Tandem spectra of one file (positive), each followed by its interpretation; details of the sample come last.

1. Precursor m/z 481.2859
1) [109.1017, 4] C8H13+
2) [121.1029, 6] C9H13+
3) [149.0635, 4]
4) [425.2262, 8] C28H29N2O2+ loss of C4H8
5) [479.3467, 9]
6) [481.2870, 100] precursor
ID: Tentative composition C32H37N2O2+. A better scan would help confirm this. RT 496 s.
Chance of each structure for C32H36N2O2 [M+H]+: 4-[4-(4-butoxyanilino)phenyl]-N-(4-butoxyphenyl)aniline, CCCCOc1ccc(Nc2ccc(-c3ccc(Nc4ccc(OCCCC)cc4)cc3)cc2)cc1: 0.06 | CCCCn1c2cc3c(=O)c4c(C)cc(C)cc4n(CCCC)c3cc2c(=O)c2c(C)cc(C)cc21: 0.05 | 2,5,9-tributyl-12H-quinolino[2,3-b]acridine-7,14-dione, CCCCc1ccc2[nH]c3cc4c(=O)c5cc(CCCC)ccc5n(CCCC)c4cc3c(=O)c2c1: 0.03 | none of these: 0.86

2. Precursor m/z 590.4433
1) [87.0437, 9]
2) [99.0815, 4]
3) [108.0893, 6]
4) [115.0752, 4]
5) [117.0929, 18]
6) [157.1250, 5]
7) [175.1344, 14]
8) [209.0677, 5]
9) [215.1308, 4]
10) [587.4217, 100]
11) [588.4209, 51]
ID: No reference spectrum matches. No formula scored well. Small ions: 117.0929 C6H13O2+, 87.0437 C4H7O2+. RT 504 s.

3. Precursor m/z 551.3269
1) [89.0598, 2]
2) [133.0892, 3]
3) [338.1153, 2] C20H17FNO3+
4) [421.1928, 1] C25H26FN2O3+ loss of C8H18O
5) [449.2558, 10]
6) [450.2586, 3]
7) [451.2744, 5]
8) [452.2796, 1]
9) [477.2527, 12] C29H34FN2O3+ loss of C4H10O
10) [478.2546, 3]
11) [493.2487, 1] C29H34FN2O4+ loss of C4H10
12) [495.2605, 5] C29H36FN2O4+ loss of C4H8
13) [549.3138, 6]
14) [551.3275, 100] precursor
ID: Ion C33H44FN2O4+, likely [M+H]+ of C33H43FN2O4; structure open. A better scan would help confirm this. RT 506 s.
Chance of each structure for C33H43FN2O4 [M+H]+: Cc1nc2c(cc(C3CCC(C)(C)CC3)n2C)c(-c2cc(F)c3c(c2C)CCCO3)c1C(OC(C)(C)C)C(=O)O: 0.27 | none of these: 0.73

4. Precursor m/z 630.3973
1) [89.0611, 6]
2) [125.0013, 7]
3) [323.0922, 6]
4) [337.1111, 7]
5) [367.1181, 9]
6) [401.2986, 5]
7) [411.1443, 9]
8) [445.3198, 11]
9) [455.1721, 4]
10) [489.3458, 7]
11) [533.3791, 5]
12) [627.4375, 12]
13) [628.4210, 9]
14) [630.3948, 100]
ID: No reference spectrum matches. No formula scored well. Small ions: 89.0611 C4H9O2+. RT 507 s.

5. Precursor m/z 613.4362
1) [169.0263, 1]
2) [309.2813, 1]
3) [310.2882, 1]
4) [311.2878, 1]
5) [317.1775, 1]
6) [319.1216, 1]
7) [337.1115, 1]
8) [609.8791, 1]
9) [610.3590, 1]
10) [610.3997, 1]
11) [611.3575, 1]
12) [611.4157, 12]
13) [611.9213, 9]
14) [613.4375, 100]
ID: Tentative composition C32H62NaO9+. Another ion of the same compound would help confirm this. RT 511 s.

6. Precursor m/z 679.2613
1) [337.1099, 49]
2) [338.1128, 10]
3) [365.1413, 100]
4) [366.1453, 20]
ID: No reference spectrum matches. Tentative formulas, best first: C33H43O15+ 0.44. RT 512 s.

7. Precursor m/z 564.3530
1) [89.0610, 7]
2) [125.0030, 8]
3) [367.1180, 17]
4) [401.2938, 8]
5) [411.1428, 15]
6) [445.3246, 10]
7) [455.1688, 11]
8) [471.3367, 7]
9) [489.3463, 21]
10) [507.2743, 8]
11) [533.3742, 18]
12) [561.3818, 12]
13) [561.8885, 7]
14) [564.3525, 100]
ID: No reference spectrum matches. No formula scored well. Small ions: 89.0610 C4H9O2+. RT 517 s.

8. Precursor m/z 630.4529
1) [115.0779, 43]
2) [117.0919, 97] C6H13O2+
3) [175.1350, 65] C9H19O3+
4) [233.1793, 48]
5) [313.2060, 61]
6) [331.2118, 44]
7) [389.2536, 55]
8) [447.3025, 83]
9) [489.3481, 34] C26H49O8+ loss of C6H16NNaO
10) [505.3429, 54] C26H49O9+ loss of C6H16NNa
11) [563.3823, 48]
12) [577.3959, 41]
13) [621.4264, 100]
14) [627.4534, 55]
ID: Tentative composition C32H65NNaO9+. Another ion of the same compound would help confirm this. RT 518 s.

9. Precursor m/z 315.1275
1) [105.0347, 33] C7H5O+
2) [149.0616, 100] C9H9O2+ loss of C9H10O3
3) [150.0659, 11]
ID: [M+H]+ of C18H18O5; probably Diethylene glycol dibenzoate, O=C(OCCOCCOC(=O)c1ccccc1)c1ccccc1 or a near isomer. RT 522 s.
Chance of each structure for C18H18O5 [M+H]+: Diethylene glycol dibenzoate, O=C(OCCOCCOC(=O)c1ccccc1)c1ccccc1: 0.45 | none of these: 0.55

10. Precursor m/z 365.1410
1) [81.0703, 5] C6H9+
2) [91.0557, 6] C7H7+
3) [95.0865, 6] C7H11+
4) [109.1030, 3] C8H13+
5) [131.0863, 7] C10H11+
6) [133.1029, 6] C10H13+
7) [145.1033, 10] C11H13+
8) [147.1183, 5] C11H15+
9) [157.1052, 5]
10) [159.1189, 15] C12H15+
11) [161.1357, 4]
12) [199.1504, 6]
13) [243.1048, 6] C15H15O3+ loss of C7H6O2
14) [365.1416, 100] precursor
ID: Tentative composition C22H21O5+. RT 526 s.

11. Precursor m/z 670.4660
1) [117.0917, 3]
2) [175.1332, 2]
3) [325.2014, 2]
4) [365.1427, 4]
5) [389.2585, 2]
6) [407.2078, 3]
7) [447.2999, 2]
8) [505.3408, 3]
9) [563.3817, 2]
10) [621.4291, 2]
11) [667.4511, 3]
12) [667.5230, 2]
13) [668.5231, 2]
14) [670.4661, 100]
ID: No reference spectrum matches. Tentative formulas, best first: C40H64NO7+ 0.11. RT 530 s.

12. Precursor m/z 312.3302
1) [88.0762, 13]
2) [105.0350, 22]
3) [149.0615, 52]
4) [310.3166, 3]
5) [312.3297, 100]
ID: Ion formula C20H42NO+; adduct and structure open. A better scan would help confirm this. RT 533 s.

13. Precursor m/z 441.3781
1) [95.0856, 4] C7H11+
2) [107.0880, 4]
3) [135.1184, 7] C10H15+
4) [149.0976, 5] C10H13O+
5) [149.1340, 4] C11H17+
6) [177.1656, 4] C13H21+
7) [191.1816, 4] C14H23+
8) [233.1918, 5] C16H25O+
9) [235.1719, 6] C15H23O2+
10) [287.2390, 15] C20H31O+ loss of C10H18O
11) [423.3703, 5]
12) [438.5062, 6]
13) [439.5101, 5]
14) [441.3772, 100] precursor
ID: Ion formula C30H49O2+; adduct and structure open. A better scan would help confirm this. RT 537 s.
Chance of each structure for C30H48O2 [M+H]+: 11-oxo-alpha-amyrin, CC1CCC2(C)CCC3(C)C(=CC(=O)C4C5(C)CCC(O)C(C)(C)C5CCC43C)C2C1C: 0.12 | none of these: 0.88

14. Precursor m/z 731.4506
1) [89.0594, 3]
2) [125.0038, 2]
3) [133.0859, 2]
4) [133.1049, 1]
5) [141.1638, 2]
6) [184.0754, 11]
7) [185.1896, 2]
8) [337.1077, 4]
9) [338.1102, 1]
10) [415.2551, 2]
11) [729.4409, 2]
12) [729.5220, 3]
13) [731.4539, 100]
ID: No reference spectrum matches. No formula scored well. Small ions: 141.1638 C10H21+, 89.0594 C4H9O2+. RT 538 s.

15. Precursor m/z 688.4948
1) [99.0794, 24] C6H11O+
2) [115.0757, 27] C6H11O2+
3) [117.0921, 100] C6H13O2+
4) [157.1054, 41]
5) [175.1353, 86]
6) [233.1778, 49]
7) [313.2024, 27] C17H29O5+
8) [331.2131, 24] C17H31O6+
9) [389.2561, 63] C20H37O7+
10) [447.2967, 80] C23H43O8+
11) [505.3398, 53] C26H49O9+ loss of C11H21NO
12) [563.3851, 64] C29H55O10+ loss of C8H15N
13) [621.4262, 25]
14) [679.4625, 32]
ID: Tentative composition C37H70NO10+. Another ion of the same compound would help confirm this. RT 541 s.

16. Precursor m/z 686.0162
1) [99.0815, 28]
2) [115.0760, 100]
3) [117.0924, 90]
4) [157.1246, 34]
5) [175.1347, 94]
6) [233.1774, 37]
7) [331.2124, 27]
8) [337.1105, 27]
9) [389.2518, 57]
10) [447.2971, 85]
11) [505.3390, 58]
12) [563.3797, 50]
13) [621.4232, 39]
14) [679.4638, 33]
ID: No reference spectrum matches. No formula scored well. RT 545 s.

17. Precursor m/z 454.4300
1) [121.1019, 7] C9H13+
2) [138.1288, 62] C9H16N+
3) [149.0620, 17]
4) [166.1242, 33] C10H16NO+
5) [184.1351, 56] C10H18NO2+
6) [185.1392, 13]
7) [268.3037, 20]
8) [270.3192, 100] C18H40N+ loss of C10H16O3
9) [271.3243, 22]
10) [408.4274, 35]
11) [409.4293, 10]
12) [436.4193, 21] C28H54NO2+ loss of H2O
13) [437.4347, 6]
14) [452.5202, 11]
ID: [M+H]+ of C28H55NO3; a weak lead is 10-(octadecylamino)-10-oxodecanoic acid, CCCCCCCCCCCCCCCCCCNC(=O)CCCCCCCCC(=O)O or something close to it. Class: Fatty Acyls. A better scan would help confirm this. RT 553 s.
Chance of each structure for C28H55NO3 [M+H]+: 10-(octadecylamino)-10-oxodecanoic acid, CCCCCCCCCCCCCCCCCCNC(=O)CCCCCCCCC(=O)O: 0.60 | none of these: 0.40

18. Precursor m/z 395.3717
1) [81.0706, 24] C6H9+
2) [95.0864, 32] C7H11+
3) [105.0707, 25] C8H9+
4) [107.0864, 23] C8H11+
5) [109.1021, 31] C8H13+
6) [131.0871, 31] C10H11+
7) [133.1022, 46] C10H13+
8) [145.1024, 100] C11H13+
9) [147.1181, 61] C11H15+
10) [157.1031, 21] C12H13+
11) [159.1190, 92] C12H15+
12) [161.1340, 20] C12H17+
13) [173.1345, 37] C13H17+
14) [395.3722, 68] precursor
ID: Tentative composition C29H47+. Class: Steroids and steroid derivatives. A better scan would help confirm this. RT 555 s.
Chance of each structure: Ikshusterol, CCC(CCC(C)C1CCC2C3C(O)C=C4CC(O)CCC4(C)C3CCC12C)C(C)C as [M+H-2H2O]+: 0.13 | Stigmast-4-ene-3,6-diol, CCC(CCC(C)C1CCC2C3CC(O)C4=CC(O)CCC4(C)C3CCC12C)C(C)C as [M+H-2H2O]+: 0.03 | CCC(CCC(C)C1CCC2C3C=CC4=CC=CCC4(C)C3CCC12C)C(C)C as [M+H]+: 0.03 | none of these: 0.81

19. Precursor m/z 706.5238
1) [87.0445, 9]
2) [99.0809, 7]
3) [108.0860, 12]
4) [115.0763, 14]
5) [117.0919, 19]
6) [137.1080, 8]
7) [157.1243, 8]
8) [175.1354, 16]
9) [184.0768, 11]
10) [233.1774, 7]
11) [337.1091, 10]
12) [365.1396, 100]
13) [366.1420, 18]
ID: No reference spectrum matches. No formula scored well. Small ions: 157.1243 C9H17O2+, 87.0445 C4H7O2+. RT 556 s.

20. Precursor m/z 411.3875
1) [81.0694, 8] C6H9+
2) [95.0870, 6] C7H11+
3) [109.1017, 100] C8H13+
4) [110.1049, 8]
5) [147.1188, 5] C11H15+
6) [159.1181, 10] C12H15+
7) [395.3750, 6]
ID: Ion C26H51O3+, likely [M+H]+ of C26H50O3; structure open. A better scan would help confirm this. RT 558 s.

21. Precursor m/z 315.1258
1) [105.0340, 42] C7H5O+
2) [149.0618, 100] C9H9O2+ loss of C9H10O3
3) [150.0645, 10]
ID: [M+H]+ of C18H18O5; probably Diethylene glycol dibenzoate, O=C(OCCOCCOC(=O)c1ccccc1)c1ccccc1 or a near isomer. RT 560 s.
Chance of each structure for C18H18O5 [M+H]+: Diethylene glycol dibenzoate, O=C(OCCOCCOC(=O)c1ccccc1)c1ccccc1: 0.45 | none of these: 0.55

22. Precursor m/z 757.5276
1) [117.0916, 6] C6H13O2+
2) [157.1225, 2] C9H17O2+
3) [175.1347, 4]
4) [184.0743, 13]
5) [186.1263, 3]
6) [233.1782, 2]
7) [371.2452, 2]
8) [389.2570, 4]
9) [447.2962, 3]
10) [505.3419, 4]
11) [563.3818, 4]
12) [621.4222, 3]
13) [679.4653, 3]
14) [757.5267, 100] precursor
ID: Tentative composition C42H75N2NaO6P+. Another ion of the same compound would help confirm this. RT 564 s.

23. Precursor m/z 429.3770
1) [81.0696, 4] C6H9+
2) [95.0867, 8] C7H11+
3) [109.1026, 5] C8H13+
4) [135.1183, 5] C10H15+
5) [137.1339, 5] C10H17+
6) [145.1026, 5] C11H13+
7) [147.1185, 5] C11H15+
8) [157.1042, 6]
9) [159.1178, 11] C12H15+
10) [175.1139, 8] C12H15O+
11) [393.3577, 11]
12) [411.3647, 16] C29H47O+ loss of H2O
13) [412.3669, 9]
14) [429.3757, 100] precursor
ID: Ion C29H49O2+, likely [M+H]+ of C29H48O2; structure open. Class: Steroids and steroid derivatives. RT 566 s.
Chance of each structure for C29H48O2 [M+H]+: CCC(CCC(C)C1CCC2C3C(=O)C=C4CC(O)CCC4(C)C3CCC12C)C(C)C: 0.23 | 6alpha-hydroxystigmast-4-en-3-one, CCC(CCC(C)C1CCC2C3CC(O)C4=CC(=O)CCC4(C)C3CCC12C)C(C)C: 0.10 | CCC(CCC(C)C1CCC2C3C(C=O)=C4CC(O)CCC4(C)C3CCC12C)C(C)C: 0.05 | none of these: 0.62

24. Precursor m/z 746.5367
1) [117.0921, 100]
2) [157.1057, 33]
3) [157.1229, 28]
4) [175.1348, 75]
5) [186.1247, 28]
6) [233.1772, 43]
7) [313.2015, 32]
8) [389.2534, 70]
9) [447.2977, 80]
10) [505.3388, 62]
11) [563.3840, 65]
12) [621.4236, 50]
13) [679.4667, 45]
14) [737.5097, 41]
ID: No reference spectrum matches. No formula scored well. RT 566 s.

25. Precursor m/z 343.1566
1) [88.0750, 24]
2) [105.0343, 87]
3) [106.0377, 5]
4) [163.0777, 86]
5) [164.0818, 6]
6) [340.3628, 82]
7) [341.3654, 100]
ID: Ion formula C20H23O5+; adduct and structure open. Some main peaks are unassigned, so the spectrum may be mixed. RT 568 s.

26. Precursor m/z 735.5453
1) [87.0444, 35] C4H7O2+
2) [99.0811, 30] C6H11O+
3) [108.0864, 58]
4) [115.0761, 36] C6H11O2+
5) [117.0923, 100] C6H13O2+
6) [137.1084, 18]
7) [157.1232, 34] C9H17O2+
8) [175.1342, 73]
9) [184.0737, 35] C5H15NO4P+
10) [233.1768, 24]
11) [291.2182, 10]
12) [337.1087, 19]
13) [365.1386, 10]
14) [732.4569, 15]
ID: Tentative composition C42H76N2O6P+. A better scan would help confirm this. RT 569 s.

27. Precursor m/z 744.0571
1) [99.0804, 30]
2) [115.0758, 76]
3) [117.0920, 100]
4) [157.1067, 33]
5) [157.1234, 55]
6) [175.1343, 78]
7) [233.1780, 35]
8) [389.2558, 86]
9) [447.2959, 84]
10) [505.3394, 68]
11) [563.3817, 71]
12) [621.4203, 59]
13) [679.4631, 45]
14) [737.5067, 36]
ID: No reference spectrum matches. No formula scored well. RT 569 s.

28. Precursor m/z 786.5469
1) [117.0912, 6] C6H13O2+
2) [157.1043, 3]
3) [175.1348, 4] C9H19O3+
4) [184.0748, 6]
5) [186.1256, 4] C11H17NNa+
6) [233.1768, 3] C12H25O4+
7) [389.2546, 5]
8) [447.2972, 6] C25H45NaO3P+
9) [505.3398, 6]
10) [563.3813, 5]
11) [621.4222, 4]
12) [679.4649, 4]
13) [737.5098, 2]
14) [786.5474, 100] precursor
ID: Tentative composition C44H78NNaO7P+. Another ion of the same compound would help confirm this. RT 577 s.

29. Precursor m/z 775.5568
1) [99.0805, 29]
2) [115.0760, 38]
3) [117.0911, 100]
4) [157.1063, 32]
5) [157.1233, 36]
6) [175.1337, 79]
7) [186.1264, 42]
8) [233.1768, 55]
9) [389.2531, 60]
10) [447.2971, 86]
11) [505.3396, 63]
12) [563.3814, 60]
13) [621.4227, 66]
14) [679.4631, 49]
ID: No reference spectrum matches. No formula scored well. RT 578 s.

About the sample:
Organism or sample type: Homo sapiens
MS platform: maXis
Study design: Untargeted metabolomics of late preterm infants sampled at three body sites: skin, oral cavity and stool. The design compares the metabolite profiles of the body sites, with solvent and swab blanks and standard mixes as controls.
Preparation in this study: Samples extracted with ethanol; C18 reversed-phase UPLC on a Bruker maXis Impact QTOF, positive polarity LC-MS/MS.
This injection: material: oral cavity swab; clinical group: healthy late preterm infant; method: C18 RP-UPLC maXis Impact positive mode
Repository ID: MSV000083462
